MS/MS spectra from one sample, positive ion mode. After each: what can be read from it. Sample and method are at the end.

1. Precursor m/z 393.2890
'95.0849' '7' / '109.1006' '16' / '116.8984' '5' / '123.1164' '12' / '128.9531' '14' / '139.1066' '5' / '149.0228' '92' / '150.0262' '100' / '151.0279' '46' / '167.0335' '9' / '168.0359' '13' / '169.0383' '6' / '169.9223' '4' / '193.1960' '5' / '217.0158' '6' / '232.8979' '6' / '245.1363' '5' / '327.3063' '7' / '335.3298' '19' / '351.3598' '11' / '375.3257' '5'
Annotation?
Fragments with one fitting formula: 123.1164 C9H15+, 109.1006 C8H13+, 95.0849 C7H11+. No confident formula. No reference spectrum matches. tR 1949 s.

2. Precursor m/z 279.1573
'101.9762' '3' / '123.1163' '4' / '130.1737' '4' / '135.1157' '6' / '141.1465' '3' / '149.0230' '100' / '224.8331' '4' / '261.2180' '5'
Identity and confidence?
C16H23O4+; most likely C16H22O4 as [M+H]+. No structure assigned. Likely class: Benzene and substituted derivatives. tR 1962 s.
Peaks: 123.1163 C9H15+; 135.1157 C10H15+; 149.0230 C8H5O3+
Structure candidates for C16H22O4 [M+H]+, most likely first: 0.30 Dibutyl phthalate, CCCCOC(=O)c1ccccc1C(=O)OCCCC; 0.07 Diisobutyl phthalate, CC(C)COC(=O)c1ccccc1C(=O)OCC(C)C; 0.05 MEHP, CCCCC(CC)COC(=O)c1ccccc1C(=O)O; 0.58 something else

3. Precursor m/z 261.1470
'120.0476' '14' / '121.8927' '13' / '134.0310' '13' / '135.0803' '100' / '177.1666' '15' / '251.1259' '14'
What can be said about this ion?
Tentative composition C16H21O3+. tR 1958 s.
Peaks: 135.0803 C9H11O+
Structure candidates for C16H20O3 [M+H]+, most likely first: 0.10 COc1ccc(CC2(C)C(=O)CCCC2=O)cc1C; 0.90 something else

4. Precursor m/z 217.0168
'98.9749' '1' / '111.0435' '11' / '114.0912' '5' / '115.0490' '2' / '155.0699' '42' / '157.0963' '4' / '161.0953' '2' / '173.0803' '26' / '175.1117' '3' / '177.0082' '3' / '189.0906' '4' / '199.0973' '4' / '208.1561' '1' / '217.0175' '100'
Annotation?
No confident formula. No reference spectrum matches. tR 1959 s.

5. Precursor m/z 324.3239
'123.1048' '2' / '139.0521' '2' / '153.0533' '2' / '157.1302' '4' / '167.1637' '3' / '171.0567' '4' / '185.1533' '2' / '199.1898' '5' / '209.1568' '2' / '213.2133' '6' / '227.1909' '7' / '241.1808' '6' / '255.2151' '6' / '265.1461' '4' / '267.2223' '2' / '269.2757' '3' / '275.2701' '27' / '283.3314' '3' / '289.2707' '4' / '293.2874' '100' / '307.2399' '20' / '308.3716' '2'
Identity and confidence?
Composition C21H42NO+; not identified further. This scan alone may not settle the call. Some main peaks are unassigned, so the spectrum may be mixed. tR 2012 s.

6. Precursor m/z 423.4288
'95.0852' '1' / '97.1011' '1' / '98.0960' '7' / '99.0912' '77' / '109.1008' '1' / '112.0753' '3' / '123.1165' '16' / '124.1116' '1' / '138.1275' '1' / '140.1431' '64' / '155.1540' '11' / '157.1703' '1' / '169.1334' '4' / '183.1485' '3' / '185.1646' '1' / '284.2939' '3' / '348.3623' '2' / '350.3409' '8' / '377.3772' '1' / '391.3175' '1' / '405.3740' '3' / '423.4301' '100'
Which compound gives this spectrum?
Tentatively N-(2,2,6,6-tetramethylpiperidin-4-yl)octadecanamide, CCCCCCCCCCCCCCCCCC(=O)NC1CC(C)(C)NC(C)(C)C1 or a related isomer (C27H54N2O, [M+H]+). tR 1946 s.
Peaks: 98.0960 C6H12N+; 99.0912 C5H11N2+; 112.0753 C6H10NO+; 123.1165 C9H15+; 140.1431 C9H18N+; 155.1540 C9H19N2+; 169.1334 C9H17N2O+; 183.1485 C10H19N2O+; 284.2939 C18H38NO+; 350.3409 C23H44NO+ (C4H11N lost); 423.4301 precursor
Structure candidates for C27H54N2O [M+H]+, most likely first: 0.65 N-(2,2,6,6-tetramethylpiperidin-4-yl)octadecanamide, CCCCCCCCCCCCCCCCCC(=O)NC1CC(C)(C)NC(C)(C)C1; 0.35 something else

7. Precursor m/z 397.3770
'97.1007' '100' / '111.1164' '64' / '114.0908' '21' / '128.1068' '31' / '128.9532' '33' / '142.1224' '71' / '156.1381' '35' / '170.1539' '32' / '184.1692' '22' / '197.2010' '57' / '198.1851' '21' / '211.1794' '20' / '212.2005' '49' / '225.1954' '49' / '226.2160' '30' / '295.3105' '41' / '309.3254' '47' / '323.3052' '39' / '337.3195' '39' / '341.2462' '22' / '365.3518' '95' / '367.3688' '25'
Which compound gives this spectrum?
Precursor loses CH2O to 367.3688, CH4O to 365.3518. Ranked ion formulas (unconfirmed): C24H49N2O2+ (score 0.53, explains 92%). Top candidate: [M+H]+ of C24H48N2O2. Assuming C24H49N2O2+: main product ions: 367.3688 C23H47N2O+, 365.3518 C23H45N2O+, 337.3195 C21H41N2O+, 323.3052 C20H39N2O+, 309.3254 C20H41N2+, 295.3105 C19H39N2+, 226.2160 C14H28NO+, 225.1954 C13H25N2O+, 212.2005 C13H26NO+, 211.1794 C12H23N2O+, 198.1851 C12H24NO+, 197.2010 C12H25N2+, 184.1692 C11H22NO+, 170.1539 C10H20NO+, 156.1381 C9H18NO+, 142.1224 C8H16NO+, 128.1068 C7H14NO+, 114.0908 C6H12NO+, 111.1164 C8H15+, 97.1007 C7H13+. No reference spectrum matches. tR 2001 s.

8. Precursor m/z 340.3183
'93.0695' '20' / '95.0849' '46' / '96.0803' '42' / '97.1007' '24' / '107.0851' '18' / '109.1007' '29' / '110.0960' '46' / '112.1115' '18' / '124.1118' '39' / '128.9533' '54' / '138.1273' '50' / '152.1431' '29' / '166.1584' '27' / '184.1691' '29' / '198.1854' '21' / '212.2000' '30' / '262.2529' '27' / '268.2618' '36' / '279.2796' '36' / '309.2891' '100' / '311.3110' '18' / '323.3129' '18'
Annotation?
Fragments with one fitting formula: 138.1273 C9H16N+, 124.1118 C8H14N+, 112.1115 C7H14N+, 110.0960 C7H12N+, 109.1007 C8H13+, 107.0851 C8H11+, 97.1007 C7H13+, 96.0803 C6H10N+, 95.0849 C7H11+, 93.0695 C7H9+. No confident formula. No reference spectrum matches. tR 1993 s.

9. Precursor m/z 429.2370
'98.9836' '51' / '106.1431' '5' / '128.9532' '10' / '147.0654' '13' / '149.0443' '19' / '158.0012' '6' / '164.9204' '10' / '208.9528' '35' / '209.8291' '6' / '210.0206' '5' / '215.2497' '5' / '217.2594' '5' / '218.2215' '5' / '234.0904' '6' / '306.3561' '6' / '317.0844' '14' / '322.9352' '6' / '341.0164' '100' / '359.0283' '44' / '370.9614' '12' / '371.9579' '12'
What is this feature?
Likely siloxane background ion. tR 1974 s.

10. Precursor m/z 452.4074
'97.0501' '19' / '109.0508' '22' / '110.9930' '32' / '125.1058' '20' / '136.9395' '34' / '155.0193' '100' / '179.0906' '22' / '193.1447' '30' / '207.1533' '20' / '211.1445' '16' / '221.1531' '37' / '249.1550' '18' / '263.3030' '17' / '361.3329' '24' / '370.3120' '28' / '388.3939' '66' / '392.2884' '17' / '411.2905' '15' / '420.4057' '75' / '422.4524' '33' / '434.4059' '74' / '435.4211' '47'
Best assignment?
Tentative composition C28H54NO3+. This scan alone may not settle the call. Some main peaks are unassigned, so the spectrum may be mixed. tR 1918 s.

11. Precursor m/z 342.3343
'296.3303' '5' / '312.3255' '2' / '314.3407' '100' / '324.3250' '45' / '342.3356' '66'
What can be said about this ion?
C21H44NO2+; most likely C21H43NO2 as [M+H]+. No structure assigned. tR 1923 s.
Peaks: 296.3303 C20H42N+ (CH2O2 lost); 314.3407 C20H44NO+ (CO lost); 324.3250 C21H42NO+ (H2O lost); 342.3356 precursor

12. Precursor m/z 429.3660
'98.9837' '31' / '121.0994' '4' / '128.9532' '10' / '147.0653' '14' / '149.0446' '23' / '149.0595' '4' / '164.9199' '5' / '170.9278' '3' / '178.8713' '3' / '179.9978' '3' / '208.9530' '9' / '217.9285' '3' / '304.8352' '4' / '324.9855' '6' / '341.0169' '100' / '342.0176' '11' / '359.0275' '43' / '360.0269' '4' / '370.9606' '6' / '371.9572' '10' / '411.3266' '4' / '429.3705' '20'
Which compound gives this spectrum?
Likely siloxane background ion. tR 2033 s.

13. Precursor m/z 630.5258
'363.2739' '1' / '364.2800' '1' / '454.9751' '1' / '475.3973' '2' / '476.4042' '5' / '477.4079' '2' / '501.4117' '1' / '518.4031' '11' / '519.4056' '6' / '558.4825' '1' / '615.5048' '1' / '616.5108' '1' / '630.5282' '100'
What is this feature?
Ranked ion formulas (unconfirmed): C36H72NO7+ (score 0.66, explains 72%). Assuming C36H72NO7+: fragments: 616.5108 C35H70NO7+, 518.4031 C28H56NO7+, 501.4117 C29H57O6+, 475.3973 C27H55O6+, 363.2739 C19H39O6+. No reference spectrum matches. tR 2025 s.

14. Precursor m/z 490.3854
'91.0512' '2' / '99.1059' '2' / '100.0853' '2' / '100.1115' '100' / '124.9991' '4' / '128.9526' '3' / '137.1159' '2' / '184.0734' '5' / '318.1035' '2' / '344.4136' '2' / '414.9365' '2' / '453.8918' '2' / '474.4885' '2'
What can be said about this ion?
Tentative composition C30H52NO4+. This scan alone may not settle the call. tR 1957 s.
Peaks: 100.1115 C6H14N+

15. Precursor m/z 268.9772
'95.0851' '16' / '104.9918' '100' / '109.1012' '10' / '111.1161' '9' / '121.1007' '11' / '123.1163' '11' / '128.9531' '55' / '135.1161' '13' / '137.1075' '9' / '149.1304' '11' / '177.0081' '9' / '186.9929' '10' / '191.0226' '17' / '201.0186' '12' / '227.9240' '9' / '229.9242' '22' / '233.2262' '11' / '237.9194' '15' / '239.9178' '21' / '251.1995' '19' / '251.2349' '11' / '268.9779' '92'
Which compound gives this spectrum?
No confident formula. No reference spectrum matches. tR 2055 s.

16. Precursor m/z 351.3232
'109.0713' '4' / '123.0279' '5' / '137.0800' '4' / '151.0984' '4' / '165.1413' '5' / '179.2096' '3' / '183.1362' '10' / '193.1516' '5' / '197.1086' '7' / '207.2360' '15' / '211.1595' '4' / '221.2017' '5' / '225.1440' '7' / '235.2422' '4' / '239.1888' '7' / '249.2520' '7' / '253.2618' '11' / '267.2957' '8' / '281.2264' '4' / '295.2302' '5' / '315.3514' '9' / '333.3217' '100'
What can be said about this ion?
Tentative composition C23H43O2+. This scan alone may not settle the call. Some main peaks are unassigned, so the spectrum may be mixed. tR 2020 s.

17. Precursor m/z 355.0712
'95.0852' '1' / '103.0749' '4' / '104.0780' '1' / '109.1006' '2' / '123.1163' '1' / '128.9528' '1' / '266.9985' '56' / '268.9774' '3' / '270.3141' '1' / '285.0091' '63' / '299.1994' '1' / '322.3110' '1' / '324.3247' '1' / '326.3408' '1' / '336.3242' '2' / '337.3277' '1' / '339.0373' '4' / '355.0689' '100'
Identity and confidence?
Likely siloxane background ion. tR 2045 s.

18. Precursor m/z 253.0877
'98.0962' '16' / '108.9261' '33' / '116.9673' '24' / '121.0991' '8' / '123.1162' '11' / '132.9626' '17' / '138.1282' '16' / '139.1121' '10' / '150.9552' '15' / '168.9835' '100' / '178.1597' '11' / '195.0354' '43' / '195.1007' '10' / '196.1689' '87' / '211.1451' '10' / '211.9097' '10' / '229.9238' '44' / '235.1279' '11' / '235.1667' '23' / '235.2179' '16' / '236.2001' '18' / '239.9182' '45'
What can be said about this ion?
Fragments with one fitting formula: 139.1121 C9H15O+, 123.1162 C9H15+. No confident formula. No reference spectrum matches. tR 1925 s.

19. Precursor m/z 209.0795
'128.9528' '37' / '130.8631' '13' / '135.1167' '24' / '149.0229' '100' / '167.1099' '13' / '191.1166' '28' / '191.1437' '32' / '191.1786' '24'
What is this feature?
Tentative composition C11H13O4+. tR 1976 s.

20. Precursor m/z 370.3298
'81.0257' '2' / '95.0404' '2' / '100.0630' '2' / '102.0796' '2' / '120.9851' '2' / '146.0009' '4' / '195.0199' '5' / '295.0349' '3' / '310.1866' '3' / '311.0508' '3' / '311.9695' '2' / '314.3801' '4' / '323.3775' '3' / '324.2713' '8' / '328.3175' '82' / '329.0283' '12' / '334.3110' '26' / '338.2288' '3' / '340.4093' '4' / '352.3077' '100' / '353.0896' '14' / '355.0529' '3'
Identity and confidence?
Tentative composition C22H44NO3+. Some main peaks are unassigned, so the spectrum may be mixed. tR 2019 s.

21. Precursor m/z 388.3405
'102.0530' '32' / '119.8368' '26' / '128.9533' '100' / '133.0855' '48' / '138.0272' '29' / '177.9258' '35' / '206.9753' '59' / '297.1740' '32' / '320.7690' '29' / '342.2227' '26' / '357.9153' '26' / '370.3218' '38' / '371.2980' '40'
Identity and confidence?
Tentative composition C22H46NO4+. This scan alone may not settle the call. tR 2017 s.

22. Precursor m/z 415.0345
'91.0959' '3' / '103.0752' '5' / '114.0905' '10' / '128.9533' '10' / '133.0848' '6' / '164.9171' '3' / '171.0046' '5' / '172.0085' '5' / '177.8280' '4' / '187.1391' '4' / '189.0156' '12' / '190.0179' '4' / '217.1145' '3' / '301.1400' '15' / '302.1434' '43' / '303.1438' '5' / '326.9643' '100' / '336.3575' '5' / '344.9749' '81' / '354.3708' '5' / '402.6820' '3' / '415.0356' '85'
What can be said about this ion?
Likely inorganic or metal-containing ion. tR 2040 s.

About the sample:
Species: Homo sapiens
Instrument: LTQ Orbitrap Velos
Preparation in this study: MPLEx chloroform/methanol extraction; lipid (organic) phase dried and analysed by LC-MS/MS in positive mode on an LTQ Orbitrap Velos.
Material: Calu-3 2B4 cells
Treatment: MERS-CoV delta35 mutant infection
Time: 0 hours
Method: lipidomics, positive mode
Title: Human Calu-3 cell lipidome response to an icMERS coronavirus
